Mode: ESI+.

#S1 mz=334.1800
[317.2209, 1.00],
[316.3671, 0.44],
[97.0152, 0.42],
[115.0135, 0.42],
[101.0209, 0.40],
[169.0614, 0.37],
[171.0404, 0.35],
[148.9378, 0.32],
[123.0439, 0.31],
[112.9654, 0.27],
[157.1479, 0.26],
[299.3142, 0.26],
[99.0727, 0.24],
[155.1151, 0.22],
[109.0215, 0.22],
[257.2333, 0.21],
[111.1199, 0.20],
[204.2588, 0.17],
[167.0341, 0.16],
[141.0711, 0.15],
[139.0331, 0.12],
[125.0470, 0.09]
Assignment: Low-mass fragments fit 123.0439 C7H7O2+. Observed at 11.5 min.

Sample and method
Organism or sample type: Homo sapiens
MS platform: LTQ Velos ETD
Run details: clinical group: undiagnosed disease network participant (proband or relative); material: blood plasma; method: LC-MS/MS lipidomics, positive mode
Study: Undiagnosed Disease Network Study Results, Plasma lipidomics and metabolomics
